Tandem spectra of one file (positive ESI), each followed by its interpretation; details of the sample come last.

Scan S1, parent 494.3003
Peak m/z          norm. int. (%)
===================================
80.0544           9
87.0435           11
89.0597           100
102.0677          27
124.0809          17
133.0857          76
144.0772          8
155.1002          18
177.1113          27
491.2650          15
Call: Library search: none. No confident formula. Small ions: 89.0597 C4H9O2+, 87.0435 C4H7O2+. tR 2.6 min.

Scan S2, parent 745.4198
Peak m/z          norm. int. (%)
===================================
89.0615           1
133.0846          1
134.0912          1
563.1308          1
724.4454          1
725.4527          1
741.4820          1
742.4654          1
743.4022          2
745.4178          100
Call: Best ion formula, uncertain: C32H66NaO17+. A better scan would help confirm this. tR 2.5 min.

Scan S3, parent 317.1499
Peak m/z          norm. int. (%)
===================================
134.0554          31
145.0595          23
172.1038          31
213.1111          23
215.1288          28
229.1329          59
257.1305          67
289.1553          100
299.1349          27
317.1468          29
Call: Ion C17H21N2O4+, likely [M+H]+ of C17H20N2O4; structure open. tR 2.8 min.

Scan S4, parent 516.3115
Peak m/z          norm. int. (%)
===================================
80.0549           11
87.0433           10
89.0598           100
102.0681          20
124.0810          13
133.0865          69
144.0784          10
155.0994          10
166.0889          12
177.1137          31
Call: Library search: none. No confident formula. Small ions: 133.0865 C6H13O3+, 89.0598 C4H9O2+, 87.0433 C4H7O2+. tR 2.7 min.

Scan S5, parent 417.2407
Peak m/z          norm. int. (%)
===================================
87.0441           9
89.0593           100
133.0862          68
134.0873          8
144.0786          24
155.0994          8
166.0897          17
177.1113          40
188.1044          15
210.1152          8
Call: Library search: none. No confident formula. Small ions: 133.0862 C6H13O3+, 89.0593 C4H9O2+, 87.0441 C4H7O2+. tR 2.6 min.

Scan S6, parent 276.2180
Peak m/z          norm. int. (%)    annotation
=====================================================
88.0759           3                 C4H10NO+
100.0743          3
118.0854          14                C5H12NO2+
145.1425          2
164.0917          12                C6H14NO4+
169.9430          2
232.1913          4                 C12H26NO3+
257.0770          3
259.1421          3
276.2166          100               C14H30NO4+ precursor
Call: Best ion formula, uncertain: C14H30NO4+. tR 2.6 min.

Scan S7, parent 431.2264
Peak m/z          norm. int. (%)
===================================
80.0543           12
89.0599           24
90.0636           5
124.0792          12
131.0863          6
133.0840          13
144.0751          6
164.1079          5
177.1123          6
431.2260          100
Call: Best ion formula, uncertain: C19H36NaO9+. Another ion of the same compound would help confirm this. tR 2.8 min.

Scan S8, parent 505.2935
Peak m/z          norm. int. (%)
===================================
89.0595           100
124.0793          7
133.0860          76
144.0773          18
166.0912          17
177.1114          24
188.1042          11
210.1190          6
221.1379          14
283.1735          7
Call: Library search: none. No confident formula. Small ions: 133.0860 C6H13O3+, 89.0595 C4H9O2+. tR 2.7 min.

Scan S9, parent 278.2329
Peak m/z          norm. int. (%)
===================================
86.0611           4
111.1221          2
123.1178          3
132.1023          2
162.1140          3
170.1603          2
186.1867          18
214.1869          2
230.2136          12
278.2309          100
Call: Best ion formula, uncertain: C14H32NO4+. A better scan would help confirm this. tR 2.9 min.

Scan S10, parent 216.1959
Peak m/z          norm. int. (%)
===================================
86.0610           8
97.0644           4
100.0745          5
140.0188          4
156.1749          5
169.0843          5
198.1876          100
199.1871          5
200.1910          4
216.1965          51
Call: Composition C12H26NO2+; not identified further. A better scan would help confirm this. tR 2.8 min.

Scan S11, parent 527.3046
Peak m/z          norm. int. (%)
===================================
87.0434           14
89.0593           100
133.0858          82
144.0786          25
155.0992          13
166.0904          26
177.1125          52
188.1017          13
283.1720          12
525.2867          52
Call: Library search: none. No confident formula. Small ions: 89.0593 C4H9O2+, 87.0434 C4H7O2+. tR 2.7 min.

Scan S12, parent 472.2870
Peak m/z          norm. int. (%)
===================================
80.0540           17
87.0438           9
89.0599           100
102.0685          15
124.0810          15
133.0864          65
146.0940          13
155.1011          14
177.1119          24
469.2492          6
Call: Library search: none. No confident formula. Small ions: 133.0864 C6H13O3+, 89.0599 C4H9O2+, 87.0438 C4H7O2+. tR 2.6 min.

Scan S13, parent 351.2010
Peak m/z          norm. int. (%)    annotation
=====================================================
89.0594           100               C4H9O2+
117.0905          10                C6H13O2+
133.0865          78                C6H13O3+
134.0905          12
144.0793          38
166.0893          29
177.1123          17                C8H17O4+
188.1049          10
283.1770          12
349.1788          18
Call: Best ion formula, uncertain: C16H31O8+. A better scan would help confirm this. tR 2.5 min.

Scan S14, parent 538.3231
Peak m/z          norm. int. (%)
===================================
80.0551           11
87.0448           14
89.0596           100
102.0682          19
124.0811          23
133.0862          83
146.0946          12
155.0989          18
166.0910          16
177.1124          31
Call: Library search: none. No confident formula. Small ions: 133.0862 C6H13O3+, 89.0596 C4H9O2+, 87.0448 C4H7O2+. tR 2.7 min.

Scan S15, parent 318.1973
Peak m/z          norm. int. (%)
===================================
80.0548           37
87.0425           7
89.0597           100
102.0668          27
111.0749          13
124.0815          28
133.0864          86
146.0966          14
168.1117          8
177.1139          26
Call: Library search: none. No confident formula. Small ions: 146.0966 C10H12N+, 89.0597 C4H9O2+. tR 2.5 min.

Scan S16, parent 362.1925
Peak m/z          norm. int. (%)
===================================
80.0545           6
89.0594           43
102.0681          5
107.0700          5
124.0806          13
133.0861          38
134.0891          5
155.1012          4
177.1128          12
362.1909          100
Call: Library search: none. No confident formula. Small ions: 133.0861 C6H13O3+, 107.0700 C4H11O3+, 89.0594 C4H9O2+. tR 2.5 min.

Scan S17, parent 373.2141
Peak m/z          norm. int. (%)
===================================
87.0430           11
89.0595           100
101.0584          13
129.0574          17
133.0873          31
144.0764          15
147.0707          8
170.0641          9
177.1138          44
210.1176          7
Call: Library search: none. No confident formula. Small ions: 89.0595 C4H9O2+, 87.0430 C4H7O2+. tR 2.6 min.

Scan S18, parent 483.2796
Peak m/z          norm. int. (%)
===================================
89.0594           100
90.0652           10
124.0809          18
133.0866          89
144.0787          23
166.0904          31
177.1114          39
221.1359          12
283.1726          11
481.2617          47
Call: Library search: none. No confident formula. Small ions: 133.0866 C6H13O3+, 89.0594 C4H9O2+. tR 2.6 min.

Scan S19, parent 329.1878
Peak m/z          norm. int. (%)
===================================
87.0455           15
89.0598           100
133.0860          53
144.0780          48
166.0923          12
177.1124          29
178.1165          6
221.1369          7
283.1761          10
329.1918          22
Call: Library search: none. Ranked ion formulas (unconfirmed): C17H30O4P+ (score 0.17, explains 52%). Small ions: 89.0598 C4H9O2+. tR 2.5 min.

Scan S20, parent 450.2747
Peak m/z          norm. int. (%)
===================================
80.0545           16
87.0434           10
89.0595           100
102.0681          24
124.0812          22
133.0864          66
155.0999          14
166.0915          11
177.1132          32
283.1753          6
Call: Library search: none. No confident formula. Small ions: 133.0864 C6H13O3+, 89.0595 C4H9O2+, 87.0434 C4H7O2+. tR 2.6 min.

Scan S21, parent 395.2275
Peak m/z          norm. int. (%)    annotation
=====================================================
89.0599           100               C4H9O2+
102.0676          10
107.0698          10                C4H11O3+
124.0799          10
133.0861          44                C6H13O3+
144.0787          39
166.0898          23
177.1120          22                C8H17O4+
188.1061          14
393.2091          13
Call: Best ion formula, uncertain: C18H35O9+. A better scan would help confirm this. tR 2.6 min.

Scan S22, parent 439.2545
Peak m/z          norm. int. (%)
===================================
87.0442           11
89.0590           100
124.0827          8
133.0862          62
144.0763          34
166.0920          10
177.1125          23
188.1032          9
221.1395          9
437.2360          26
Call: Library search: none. No confident formula. Small ions: 133.0862 C6H13O3+, 89.0590 C4H9O2+, 87.0442 C4H7O2+. tR 2.6 min.

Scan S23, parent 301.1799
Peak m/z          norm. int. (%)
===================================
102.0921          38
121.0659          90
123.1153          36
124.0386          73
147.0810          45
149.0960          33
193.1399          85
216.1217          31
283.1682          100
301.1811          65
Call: Ion C19H25O3+, likely [M+H]+ of C19H24O3; structure open. tR 2.8 min.

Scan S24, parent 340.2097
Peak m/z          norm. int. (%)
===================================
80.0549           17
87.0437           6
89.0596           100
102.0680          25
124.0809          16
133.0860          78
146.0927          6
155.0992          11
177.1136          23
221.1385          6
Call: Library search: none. Ranked ion formulas (unconfirmed): C18H30NO5+ (score 0.12, explains 66%). Small ions: 133.0860 C6H13O3+, 89.0596 C4H9O2+, 87.0437 C4H7O2+. tR 2.5 min.

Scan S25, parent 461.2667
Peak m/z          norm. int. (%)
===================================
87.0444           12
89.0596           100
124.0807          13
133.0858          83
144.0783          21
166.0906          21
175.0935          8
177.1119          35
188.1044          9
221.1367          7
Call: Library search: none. No confident formula. Small ions: 89.0596 C4H9O2+, 87.0444 C4H7O2+. tR 2.6 min.

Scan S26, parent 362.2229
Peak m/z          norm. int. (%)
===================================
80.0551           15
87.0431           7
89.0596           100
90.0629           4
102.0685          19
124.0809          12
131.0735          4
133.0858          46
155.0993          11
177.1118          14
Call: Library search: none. No confident formula. Small ions: 89.0596 C4H9O2+, 87.0431 C4H7O2+. tR 2.5 min.

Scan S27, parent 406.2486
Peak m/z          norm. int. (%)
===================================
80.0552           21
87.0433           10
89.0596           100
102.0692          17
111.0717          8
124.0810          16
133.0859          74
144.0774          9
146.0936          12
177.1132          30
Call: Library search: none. No confident formula. Small ions: 89.0596 C4H9O2+, 87.0433 C4H7O2+. tR 2.6 min.

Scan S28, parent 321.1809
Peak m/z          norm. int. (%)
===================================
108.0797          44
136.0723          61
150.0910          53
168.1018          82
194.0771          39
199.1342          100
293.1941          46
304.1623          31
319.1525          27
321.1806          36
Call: Ion C17H25N2O4+, likely [M+H]+ of C17H24N2O4; structure open. tR 2.8 min.

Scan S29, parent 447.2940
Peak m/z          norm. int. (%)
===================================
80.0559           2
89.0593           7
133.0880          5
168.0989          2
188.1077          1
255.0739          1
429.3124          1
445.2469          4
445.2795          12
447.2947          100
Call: Best ion formula, uncertain: C21H44NaO8+. Another ion of the same compound would help confirm this. tR 2.9 min.

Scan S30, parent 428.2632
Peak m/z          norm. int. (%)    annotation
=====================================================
80.0552           12
87.0437           9                 C4H7O2+
89.0597           100               C4H9O2+
102.0678          17
111.0736          7
124.0805          20
133.0861          82                C6H13O3+
146.0955          12                C10H12N+
155.0997          15
177.1124          23                C8H17O4+
Call: Best ion formula, uncertain: C22H38NO7+. A better scan would help confirm this. tR 2.6 min.

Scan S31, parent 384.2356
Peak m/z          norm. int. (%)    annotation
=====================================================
80.0548           23
87.0448           10                C4H7O2+
89.0595           100               C4H9O2+
102.0677          35
124.0816          20
133.0866          85                C6H13O3+
144.0763          7
146.0934          9
155.1001          23
177.1114          21                C8H17O4+
Call: Best ion formula, uncertain: C20H34NO6+. A better scan would help confirm this. tR 2.6 min.

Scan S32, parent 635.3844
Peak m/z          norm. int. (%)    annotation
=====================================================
87.0433           13                C4H7O2+
89.0596           78                C4H9O2+
90.0630           8
91.0778           5
131.0714          7
133.0854          100               C6H13O3+
177.1117          55                C8H17O4+
221.1371          14                C10H21O5+
265.1661          5
635.3885          19                C28H59O15+ precursor
Call: Likely HO-PEG14-OH, OCCOCCOCCOCCOCCOCCOCCOCCOCCOCCOCCOCCOCCOCCO (C28H58O15, [M+H]+). Likely class: Organooxygen compounds. tR 2.5 min.
Structure candidates for C28H58O15 [M+H]+, most likely first: HO-PEG14-OH, OCCOCCOCCOCCOCCOCCOCCOCCOCCOCCOCCOCCOCCOCCO: 0.79; other: 0.21

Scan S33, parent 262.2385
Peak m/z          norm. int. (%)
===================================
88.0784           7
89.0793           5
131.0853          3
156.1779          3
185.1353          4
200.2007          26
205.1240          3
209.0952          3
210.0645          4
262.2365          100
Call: Best ion formula, uncertain: C14H32NO3+. A better scan would help confirm this. tR 2.8 min.

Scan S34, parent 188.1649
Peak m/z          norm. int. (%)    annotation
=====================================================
127.1138          4
142.1595          100               C9H20N+
143.1658          10
188.1660          17                C10H22NO2+ precursor
Call: Ion C10H22NO2+, likely [M+H]+ of C10H21NO2; structure open. A better scan would help confirm this. tR 2.8 min.

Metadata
Organism: Homo sapiens
MS platform: maXis
Study design: Fecal swab extracts from citizen-science participants were profiled by untargeted LC-MS/MS. The design compares people who reported no antibiotic use in the past year with those who used antibiotics recently.
Extract: 90% ethanol
Material: feces (swab extract)
Method: RP C18 LC-MS/MS positive, maXis qTOF
Dataset: AMG 500 antibiotics 09222016
Repository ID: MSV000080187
